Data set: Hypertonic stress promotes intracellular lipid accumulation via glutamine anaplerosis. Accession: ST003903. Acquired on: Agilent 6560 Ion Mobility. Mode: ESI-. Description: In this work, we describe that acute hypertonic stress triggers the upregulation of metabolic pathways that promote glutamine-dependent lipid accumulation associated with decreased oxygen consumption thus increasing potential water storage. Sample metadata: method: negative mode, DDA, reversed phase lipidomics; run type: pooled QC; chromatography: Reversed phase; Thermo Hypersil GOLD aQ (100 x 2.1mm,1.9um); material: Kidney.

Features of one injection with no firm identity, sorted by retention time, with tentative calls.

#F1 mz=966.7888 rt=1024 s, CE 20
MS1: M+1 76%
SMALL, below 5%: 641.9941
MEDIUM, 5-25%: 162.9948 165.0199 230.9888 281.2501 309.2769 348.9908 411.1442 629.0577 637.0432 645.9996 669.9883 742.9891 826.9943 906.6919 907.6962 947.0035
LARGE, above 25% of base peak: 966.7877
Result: Best ion formula, uncertain: C57H109NO8P-.

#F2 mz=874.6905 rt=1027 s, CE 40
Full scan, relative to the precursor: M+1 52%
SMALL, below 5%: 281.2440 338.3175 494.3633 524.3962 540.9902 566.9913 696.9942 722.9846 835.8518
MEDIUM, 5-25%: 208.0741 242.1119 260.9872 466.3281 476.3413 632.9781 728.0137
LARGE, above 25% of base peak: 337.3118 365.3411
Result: Likely the lipid PE O-42:1 (C47H94NO7P, [M+CH3COO]-). Confidence 0.75.

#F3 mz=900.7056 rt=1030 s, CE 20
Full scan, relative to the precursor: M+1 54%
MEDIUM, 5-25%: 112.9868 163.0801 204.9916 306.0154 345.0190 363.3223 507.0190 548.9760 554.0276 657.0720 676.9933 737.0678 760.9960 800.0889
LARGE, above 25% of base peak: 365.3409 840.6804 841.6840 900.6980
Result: Mass differences fit C2H4O2 to 840.6804. A weak lead: PE O-44:2, C49H96NO7P, [M+CH3COO]-. Confidence 0.58.

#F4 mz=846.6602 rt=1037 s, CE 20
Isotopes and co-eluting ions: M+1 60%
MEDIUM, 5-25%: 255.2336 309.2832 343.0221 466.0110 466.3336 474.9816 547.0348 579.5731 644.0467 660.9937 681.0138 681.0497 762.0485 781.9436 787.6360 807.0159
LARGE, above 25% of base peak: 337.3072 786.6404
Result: Best ion formula, uncertain: C47H93NO9P-.

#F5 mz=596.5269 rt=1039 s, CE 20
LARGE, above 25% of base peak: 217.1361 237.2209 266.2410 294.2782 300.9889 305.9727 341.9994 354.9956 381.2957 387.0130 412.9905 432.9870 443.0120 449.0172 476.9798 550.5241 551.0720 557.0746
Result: Best ion formula, uncertain: C36H70NO5-. Some main peaks are unassigned, so the spectrum may be mixed. The spectrum may be mixed.

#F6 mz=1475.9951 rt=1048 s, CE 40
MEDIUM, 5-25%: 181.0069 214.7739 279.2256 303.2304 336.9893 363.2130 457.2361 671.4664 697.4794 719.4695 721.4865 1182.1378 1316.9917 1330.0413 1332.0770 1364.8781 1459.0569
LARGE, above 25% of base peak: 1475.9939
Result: Best ion formula, uncertain: C83H145O17P2-.

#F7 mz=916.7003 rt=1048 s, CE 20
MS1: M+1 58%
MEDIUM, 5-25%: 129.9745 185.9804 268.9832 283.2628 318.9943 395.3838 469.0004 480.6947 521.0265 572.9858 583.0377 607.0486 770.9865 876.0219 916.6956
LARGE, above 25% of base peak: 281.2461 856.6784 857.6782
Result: Mass differences fit C2H4O2 to 856.6784. Best ion formula, uncertain: C51H99NO10P-. A better scan would help confirm this.

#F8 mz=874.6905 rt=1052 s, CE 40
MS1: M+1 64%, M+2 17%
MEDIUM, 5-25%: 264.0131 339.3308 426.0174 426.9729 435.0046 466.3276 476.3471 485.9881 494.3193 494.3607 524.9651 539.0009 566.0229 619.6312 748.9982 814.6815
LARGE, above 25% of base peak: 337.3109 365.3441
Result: Best ion formula, uncertain: C49H97NO9P-.

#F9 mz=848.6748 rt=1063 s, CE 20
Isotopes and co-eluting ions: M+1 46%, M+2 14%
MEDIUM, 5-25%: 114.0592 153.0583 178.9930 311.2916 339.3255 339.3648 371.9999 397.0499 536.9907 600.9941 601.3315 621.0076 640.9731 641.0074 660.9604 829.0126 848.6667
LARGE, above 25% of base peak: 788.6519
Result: Mass differences fit C2H4O2 to 788.6519. A weak lead: PE O-40:0, C45H92NO7P, [M+CH3COO]-. Confidence 0.58.

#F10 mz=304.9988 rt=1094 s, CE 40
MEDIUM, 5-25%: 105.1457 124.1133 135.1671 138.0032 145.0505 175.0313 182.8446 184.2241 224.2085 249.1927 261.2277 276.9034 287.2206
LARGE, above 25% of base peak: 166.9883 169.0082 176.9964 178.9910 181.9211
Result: Not annotated.

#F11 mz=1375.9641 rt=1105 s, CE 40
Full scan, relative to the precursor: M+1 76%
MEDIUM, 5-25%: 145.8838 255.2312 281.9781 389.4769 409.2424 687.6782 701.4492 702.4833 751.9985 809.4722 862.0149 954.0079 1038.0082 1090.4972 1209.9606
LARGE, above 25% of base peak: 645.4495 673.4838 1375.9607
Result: Best ion formula, uncertain: C75H141O17P2-.

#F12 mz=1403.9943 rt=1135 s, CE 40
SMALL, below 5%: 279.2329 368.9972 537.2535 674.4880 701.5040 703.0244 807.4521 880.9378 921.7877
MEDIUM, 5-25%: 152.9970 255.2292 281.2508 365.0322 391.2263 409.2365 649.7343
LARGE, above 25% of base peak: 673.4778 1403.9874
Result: Best ion formula, uncertain: C77H145O17P2-.

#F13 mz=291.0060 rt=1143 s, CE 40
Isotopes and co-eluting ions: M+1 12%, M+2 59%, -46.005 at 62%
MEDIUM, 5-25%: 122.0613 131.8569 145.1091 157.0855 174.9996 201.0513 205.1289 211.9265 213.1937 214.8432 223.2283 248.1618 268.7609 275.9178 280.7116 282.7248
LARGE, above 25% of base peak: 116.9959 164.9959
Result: Not annotated.

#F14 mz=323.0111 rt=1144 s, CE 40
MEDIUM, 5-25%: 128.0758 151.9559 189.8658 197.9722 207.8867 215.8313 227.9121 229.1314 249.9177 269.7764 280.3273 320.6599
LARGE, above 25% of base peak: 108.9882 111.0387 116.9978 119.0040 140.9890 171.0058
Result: Candidate ion formulas, none certain: C10H12ClN2O6S- (score 0.45, explains 47%).

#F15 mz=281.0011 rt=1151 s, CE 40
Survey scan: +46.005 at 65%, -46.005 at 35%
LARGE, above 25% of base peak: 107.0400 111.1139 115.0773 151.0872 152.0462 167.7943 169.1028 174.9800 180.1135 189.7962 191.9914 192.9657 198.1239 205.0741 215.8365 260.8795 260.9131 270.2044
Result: No confident match or formula.

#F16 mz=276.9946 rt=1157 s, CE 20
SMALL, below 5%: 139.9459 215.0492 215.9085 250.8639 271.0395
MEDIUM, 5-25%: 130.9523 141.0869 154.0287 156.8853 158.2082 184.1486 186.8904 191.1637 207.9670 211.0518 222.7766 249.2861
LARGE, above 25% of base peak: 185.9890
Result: Candidate ion formulas, none certain: C7H5N2O10- (score 0.11, explains 18%).

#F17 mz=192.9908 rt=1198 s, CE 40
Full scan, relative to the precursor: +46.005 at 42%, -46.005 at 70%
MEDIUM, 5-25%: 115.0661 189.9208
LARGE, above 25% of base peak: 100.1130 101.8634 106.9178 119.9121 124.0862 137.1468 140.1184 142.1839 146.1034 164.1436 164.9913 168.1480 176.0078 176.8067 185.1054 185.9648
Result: No confident match or formula.

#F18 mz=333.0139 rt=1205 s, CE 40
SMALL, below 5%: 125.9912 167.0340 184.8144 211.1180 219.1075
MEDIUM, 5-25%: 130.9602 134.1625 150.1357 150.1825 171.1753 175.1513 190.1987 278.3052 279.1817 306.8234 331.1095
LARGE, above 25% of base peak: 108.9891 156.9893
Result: Candidate ion formulas, none certain: C12H14ClN2O3S2- (score 0.22, explains 41%).

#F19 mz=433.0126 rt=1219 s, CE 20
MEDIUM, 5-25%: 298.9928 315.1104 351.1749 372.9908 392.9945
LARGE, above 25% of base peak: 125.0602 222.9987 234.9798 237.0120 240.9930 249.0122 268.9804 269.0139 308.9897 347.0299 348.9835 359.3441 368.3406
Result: No confident match or formula. The spectrum may be mixed.

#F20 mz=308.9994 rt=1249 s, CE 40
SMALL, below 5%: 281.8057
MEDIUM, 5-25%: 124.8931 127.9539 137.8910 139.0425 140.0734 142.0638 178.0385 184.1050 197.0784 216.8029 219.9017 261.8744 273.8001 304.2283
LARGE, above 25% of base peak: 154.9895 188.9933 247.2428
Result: Best ion formula, uncertain: C14H10ClO4S-. Some main peaks are unassigned, so the spectrum may be mixed.

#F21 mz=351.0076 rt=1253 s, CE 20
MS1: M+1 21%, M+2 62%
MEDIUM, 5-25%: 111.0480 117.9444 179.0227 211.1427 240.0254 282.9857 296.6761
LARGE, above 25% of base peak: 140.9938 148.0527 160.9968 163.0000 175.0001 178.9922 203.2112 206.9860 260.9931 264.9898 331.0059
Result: Candidate ion formulas, none certain: C9H11N4O7S2- (score 0.42, explains 61%).

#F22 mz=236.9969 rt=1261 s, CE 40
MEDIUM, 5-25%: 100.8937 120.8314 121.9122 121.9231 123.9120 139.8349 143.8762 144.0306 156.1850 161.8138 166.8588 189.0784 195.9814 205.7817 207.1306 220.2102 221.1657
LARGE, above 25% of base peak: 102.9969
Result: Candidate ion formulas, none certain: C9H5N2O4S- (score 0.24, explains 14%).

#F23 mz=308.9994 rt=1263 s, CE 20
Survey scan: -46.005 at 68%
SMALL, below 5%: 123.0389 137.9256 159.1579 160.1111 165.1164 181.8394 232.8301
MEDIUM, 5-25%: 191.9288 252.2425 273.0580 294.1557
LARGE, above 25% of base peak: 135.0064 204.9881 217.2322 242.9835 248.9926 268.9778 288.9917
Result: Mass differences fit HF to 288.9917. Best ion formula, uncertain: C12H3F6O3-. Some main peaks are unassigned, so the spectrum may be mixed.

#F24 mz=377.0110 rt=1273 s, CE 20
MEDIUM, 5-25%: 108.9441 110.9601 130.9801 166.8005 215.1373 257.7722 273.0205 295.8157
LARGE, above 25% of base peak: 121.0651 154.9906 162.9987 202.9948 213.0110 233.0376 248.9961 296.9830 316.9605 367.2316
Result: No confident match or formula.

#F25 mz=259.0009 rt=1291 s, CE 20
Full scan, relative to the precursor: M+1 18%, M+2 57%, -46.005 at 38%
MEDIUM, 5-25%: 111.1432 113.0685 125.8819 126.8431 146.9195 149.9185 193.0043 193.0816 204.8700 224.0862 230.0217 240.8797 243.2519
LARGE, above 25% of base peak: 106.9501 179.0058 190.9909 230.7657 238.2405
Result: No annotation.
